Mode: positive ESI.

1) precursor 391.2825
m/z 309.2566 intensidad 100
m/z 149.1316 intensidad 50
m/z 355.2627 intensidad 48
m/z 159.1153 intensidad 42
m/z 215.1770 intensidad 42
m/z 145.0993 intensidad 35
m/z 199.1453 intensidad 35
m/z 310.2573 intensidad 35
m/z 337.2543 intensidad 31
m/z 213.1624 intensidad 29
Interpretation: Precursor loses 2 H2O to 355.2627. No confident formula. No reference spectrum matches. Retention time: 328 s.

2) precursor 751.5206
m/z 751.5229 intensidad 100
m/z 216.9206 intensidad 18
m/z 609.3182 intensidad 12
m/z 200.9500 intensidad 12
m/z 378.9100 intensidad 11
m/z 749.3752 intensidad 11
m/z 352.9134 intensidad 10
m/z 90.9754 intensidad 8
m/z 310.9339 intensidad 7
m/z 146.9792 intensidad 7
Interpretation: Tentative composition C38H76N2O10P+. A better scan would help confirm this. Retention time: 409 s.

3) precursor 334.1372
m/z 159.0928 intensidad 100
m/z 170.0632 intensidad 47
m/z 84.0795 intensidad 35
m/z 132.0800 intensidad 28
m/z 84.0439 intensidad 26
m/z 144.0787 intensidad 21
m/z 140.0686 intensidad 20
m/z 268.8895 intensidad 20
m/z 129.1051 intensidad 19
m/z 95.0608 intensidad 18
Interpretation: Small ions: 95.0608 C5H7N2+, 84.0439 C4H6NO+. No confident formula. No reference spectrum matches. Retention time: 131 s.

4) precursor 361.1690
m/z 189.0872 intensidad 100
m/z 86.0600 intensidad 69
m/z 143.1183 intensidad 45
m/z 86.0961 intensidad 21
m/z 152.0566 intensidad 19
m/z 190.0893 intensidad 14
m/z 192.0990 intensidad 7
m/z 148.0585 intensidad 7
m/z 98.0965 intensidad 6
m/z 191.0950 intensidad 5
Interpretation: Small ions: 98.0965 C6H12N+, 86.0961 C5H12N+, 86.0600 C4H8NO+. No confident formula. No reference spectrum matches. Retention time: 90 s.

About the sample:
Sample origin: Lactobacillus gasseri
Acquired on: maXis
Study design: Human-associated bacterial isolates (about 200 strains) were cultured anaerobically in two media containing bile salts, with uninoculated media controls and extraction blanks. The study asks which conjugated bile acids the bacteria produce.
Strain: Lactobacillus gasseri EX336960VC15
Extract: methanol
Time: 72 h anaerobic incubation
Medium: fecal culture medium with bile salts
Method: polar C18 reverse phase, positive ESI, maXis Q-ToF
Material: bacterial culture
Dataset: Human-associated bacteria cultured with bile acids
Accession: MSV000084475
